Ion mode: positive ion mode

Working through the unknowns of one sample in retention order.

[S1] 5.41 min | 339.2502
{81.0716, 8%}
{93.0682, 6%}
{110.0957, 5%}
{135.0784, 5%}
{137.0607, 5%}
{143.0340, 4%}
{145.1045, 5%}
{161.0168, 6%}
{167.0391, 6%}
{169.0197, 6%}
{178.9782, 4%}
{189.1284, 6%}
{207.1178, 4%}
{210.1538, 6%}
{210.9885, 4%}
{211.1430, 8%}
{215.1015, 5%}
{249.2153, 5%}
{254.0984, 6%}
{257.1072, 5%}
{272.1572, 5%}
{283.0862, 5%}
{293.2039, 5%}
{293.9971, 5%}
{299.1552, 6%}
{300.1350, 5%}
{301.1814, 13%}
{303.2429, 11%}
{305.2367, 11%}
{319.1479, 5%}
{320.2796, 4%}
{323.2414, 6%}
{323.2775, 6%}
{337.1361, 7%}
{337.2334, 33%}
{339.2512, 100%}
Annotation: Ion formula probably C18H36NaO4+. A better scan would help confirm this.

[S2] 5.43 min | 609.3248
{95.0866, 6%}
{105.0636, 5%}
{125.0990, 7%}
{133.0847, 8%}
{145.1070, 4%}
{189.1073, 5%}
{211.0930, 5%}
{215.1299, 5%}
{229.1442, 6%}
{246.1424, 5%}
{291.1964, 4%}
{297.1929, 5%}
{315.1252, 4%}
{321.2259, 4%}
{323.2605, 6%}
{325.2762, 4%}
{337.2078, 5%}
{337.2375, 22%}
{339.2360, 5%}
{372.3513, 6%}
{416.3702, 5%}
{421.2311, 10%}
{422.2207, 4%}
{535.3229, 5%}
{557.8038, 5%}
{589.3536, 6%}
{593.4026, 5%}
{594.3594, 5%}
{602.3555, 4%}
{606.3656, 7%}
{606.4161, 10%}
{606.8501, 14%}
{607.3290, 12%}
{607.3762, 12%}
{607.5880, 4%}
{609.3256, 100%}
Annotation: Ion formula probably C30H50NaO11+. Another ion of the same compound would help confirm this.

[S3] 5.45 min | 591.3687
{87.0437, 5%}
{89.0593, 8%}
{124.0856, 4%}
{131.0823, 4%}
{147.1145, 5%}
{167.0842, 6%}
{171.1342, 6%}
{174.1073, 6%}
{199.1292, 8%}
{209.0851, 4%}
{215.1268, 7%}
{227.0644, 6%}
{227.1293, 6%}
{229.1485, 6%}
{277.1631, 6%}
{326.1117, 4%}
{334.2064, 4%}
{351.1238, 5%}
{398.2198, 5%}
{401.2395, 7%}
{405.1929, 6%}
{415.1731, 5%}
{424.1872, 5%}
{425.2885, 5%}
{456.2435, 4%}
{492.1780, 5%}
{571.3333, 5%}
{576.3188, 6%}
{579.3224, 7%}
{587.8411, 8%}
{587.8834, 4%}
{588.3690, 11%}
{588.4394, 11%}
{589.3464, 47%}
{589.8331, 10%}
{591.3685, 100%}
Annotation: By mass alone: 89.0593 C4H9O2+, 87.0437 C4H7O2+.

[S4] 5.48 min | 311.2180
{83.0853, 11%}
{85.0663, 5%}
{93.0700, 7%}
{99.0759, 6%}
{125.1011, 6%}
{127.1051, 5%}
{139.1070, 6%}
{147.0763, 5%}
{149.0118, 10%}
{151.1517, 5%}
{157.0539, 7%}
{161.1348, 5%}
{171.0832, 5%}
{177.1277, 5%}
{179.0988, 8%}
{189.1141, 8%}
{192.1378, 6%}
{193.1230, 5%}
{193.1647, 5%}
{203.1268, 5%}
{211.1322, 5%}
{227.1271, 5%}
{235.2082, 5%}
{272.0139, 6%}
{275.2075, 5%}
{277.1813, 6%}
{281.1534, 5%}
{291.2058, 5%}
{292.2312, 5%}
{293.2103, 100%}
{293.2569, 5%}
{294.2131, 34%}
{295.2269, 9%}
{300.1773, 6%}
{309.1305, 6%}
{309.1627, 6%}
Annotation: By mass alone: 93.0700 C7H9+, 83.0853 C6H11+.

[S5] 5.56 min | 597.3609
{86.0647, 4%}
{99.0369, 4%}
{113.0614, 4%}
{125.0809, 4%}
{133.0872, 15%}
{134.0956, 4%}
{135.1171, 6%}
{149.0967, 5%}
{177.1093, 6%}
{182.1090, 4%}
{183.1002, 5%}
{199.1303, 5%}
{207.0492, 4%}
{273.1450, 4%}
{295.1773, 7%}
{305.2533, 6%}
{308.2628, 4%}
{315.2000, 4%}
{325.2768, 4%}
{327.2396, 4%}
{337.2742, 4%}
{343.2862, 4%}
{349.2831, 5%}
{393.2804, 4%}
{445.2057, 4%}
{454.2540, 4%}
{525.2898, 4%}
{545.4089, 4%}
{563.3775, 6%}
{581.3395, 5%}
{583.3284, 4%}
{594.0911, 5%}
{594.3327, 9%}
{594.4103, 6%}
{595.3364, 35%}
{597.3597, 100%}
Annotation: By mass alone: 135.1171 C10H15+, 134.0956 C9H12N+.

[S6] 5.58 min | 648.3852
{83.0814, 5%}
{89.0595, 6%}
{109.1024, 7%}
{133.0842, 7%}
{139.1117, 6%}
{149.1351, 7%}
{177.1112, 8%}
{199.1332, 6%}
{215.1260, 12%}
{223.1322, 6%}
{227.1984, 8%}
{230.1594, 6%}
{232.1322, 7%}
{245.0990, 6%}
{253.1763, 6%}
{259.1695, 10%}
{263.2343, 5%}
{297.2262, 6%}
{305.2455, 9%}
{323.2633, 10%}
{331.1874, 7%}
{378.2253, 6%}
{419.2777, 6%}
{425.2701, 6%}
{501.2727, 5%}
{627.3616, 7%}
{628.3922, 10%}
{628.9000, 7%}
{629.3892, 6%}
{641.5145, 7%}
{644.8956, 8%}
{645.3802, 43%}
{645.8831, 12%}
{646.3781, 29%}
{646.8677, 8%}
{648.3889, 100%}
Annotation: By mass alone: 139.1117 C9H15O+, 89.0595 C4H9O2+.

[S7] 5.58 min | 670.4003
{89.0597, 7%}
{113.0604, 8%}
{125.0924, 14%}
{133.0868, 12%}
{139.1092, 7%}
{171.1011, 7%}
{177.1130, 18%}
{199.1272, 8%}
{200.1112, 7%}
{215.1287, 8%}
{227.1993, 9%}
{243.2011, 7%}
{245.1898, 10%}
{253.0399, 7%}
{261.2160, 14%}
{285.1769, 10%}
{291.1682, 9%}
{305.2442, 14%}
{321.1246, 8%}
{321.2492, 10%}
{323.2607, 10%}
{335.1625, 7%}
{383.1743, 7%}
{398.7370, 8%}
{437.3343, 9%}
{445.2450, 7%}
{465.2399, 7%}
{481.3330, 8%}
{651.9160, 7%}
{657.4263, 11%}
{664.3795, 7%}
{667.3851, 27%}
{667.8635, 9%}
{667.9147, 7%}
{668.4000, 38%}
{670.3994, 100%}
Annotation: By mass alone: 89.0597 C4H9O2+.

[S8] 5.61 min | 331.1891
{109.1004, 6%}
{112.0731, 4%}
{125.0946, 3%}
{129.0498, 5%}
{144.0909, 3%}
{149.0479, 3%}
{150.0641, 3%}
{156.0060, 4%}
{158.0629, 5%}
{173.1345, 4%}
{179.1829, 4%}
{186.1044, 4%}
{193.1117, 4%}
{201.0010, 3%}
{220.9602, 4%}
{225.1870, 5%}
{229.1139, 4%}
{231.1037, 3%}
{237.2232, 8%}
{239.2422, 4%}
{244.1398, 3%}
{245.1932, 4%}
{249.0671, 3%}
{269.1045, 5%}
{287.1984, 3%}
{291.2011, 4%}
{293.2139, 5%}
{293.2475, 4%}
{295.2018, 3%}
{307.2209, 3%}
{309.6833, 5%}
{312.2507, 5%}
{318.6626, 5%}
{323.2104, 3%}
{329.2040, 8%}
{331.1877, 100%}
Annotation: Ion formula probably C18H28NaO4+. A better scan would help confirm this.

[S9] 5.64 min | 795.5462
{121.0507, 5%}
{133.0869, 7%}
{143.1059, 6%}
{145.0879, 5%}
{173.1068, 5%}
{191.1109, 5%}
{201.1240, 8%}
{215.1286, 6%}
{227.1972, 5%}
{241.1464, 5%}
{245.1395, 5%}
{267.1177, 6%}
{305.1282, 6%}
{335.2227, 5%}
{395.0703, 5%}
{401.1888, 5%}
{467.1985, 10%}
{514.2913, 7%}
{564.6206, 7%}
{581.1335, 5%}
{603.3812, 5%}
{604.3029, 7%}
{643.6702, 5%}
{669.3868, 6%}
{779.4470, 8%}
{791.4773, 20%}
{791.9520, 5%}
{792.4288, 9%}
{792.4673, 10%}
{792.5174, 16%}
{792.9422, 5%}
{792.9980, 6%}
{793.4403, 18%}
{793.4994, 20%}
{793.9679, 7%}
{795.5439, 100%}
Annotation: Ion formula probably C39H80NaO14+. Another ion of the same compound would help confirm this.

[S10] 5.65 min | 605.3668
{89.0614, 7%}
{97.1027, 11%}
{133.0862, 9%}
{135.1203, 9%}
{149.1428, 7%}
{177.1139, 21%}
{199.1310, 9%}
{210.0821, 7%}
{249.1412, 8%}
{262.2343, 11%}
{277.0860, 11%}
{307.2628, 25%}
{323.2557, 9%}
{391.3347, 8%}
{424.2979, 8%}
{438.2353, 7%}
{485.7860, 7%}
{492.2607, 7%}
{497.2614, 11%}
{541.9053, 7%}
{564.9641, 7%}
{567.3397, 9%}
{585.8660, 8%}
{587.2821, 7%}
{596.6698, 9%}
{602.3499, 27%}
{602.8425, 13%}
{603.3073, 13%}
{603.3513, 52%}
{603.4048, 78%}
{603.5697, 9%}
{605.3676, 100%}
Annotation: Ion formula probably C34H53O9+. A better scan would help confirm this.

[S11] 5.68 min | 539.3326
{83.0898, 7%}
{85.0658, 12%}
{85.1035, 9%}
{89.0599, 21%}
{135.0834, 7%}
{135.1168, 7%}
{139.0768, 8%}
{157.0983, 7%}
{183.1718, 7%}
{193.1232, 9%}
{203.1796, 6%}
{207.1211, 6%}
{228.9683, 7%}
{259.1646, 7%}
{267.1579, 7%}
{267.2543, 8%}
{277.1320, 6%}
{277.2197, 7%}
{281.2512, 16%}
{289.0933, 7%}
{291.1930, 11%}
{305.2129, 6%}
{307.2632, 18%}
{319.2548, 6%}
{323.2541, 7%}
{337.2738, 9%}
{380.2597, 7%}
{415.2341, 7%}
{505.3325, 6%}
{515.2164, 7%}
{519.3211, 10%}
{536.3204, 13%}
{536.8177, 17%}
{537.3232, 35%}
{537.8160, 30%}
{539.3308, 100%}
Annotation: Ion formula probably C31H48NaO6+. A better scan would help confirm this.

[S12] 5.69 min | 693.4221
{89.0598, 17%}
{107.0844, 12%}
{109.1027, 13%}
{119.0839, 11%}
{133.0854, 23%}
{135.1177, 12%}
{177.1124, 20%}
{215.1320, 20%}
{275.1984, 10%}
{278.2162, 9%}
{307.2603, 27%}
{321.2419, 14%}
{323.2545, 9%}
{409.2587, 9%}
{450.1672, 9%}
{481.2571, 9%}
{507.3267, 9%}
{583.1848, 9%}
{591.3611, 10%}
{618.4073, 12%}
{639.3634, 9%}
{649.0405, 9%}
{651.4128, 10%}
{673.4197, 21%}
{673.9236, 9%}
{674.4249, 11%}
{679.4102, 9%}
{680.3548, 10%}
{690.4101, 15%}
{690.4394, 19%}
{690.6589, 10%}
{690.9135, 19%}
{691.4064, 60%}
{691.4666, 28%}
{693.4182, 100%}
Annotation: Ion formula probably C38H61O11+.

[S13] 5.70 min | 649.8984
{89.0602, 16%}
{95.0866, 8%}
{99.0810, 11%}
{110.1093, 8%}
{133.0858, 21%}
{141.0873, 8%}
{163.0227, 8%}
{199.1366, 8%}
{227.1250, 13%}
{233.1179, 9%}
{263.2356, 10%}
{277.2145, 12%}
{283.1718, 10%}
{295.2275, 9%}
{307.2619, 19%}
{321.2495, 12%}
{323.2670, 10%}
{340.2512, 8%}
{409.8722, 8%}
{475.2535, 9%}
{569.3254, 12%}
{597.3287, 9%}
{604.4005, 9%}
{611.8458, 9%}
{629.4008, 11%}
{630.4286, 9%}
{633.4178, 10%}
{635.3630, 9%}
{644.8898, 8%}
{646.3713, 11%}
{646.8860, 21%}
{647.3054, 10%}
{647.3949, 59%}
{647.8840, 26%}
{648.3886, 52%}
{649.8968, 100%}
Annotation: By mass alone: 89.0602 C4H9O2+.

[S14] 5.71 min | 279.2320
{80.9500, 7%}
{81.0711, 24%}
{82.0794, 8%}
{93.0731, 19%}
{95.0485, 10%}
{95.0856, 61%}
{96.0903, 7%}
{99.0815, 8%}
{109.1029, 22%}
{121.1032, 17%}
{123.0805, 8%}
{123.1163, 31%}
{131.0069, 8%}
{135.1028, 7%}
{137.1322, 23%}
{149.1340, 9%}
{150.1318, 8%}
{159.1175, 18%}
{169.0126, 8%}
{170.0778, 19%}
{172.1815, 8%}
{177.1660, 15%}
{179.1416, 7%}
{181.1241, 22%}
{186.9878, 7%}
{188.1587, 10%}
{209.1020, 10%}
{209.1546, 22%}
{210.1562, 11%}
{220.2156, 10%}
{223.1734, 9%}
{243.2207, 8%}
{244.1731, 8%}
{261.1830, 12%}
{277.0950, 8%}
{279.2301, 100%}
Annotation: Composition C18H31O2+; not identified further.

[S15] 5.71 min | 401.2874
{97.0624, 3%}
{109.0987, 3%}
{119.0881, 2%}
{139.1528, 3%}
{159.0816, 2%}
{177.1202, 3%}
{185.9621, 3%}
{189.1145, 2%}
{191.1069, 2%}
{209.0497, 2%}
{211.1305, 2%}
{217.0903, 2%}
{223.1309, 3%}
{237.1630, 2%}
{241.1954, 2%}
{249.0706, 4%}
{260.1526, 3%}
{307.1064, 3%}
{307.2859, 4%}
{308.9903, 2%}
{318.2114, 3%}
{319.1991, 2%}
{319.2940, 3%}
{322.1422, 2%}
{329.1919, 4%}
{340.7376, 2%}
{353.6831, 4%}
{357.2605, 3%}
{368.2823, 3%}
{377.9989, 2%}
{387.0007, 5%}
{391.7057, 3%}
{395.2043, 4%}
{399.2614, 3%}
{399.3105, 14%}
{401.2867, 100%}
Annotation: Composition C20H42NaO6+; not identified further. Another ion of the same compound would help confirm this.

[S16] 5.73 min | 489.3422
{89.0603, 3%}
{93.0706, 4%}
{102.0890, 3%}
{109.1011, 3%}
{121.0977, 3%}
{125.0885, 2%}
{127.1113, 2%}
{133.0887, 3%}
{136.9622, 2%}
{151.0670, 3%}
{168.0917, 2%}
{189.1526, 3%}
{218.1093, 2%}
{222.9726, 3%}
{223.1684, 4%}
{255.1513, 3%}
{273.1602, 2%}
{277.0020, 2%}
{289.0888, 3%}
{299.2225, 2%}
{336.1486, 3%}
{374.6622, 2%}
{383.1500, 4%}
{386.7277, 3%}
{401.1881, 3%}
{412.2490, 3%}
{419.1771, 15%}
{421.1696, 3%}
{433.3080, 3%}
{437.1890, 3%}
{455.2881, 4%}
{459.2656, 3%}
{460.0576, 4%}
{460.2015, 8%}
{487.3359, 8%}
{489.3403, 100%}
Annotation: Ion formula probably C24H50NaO8+. Another ion of the same compound would help confirm this.
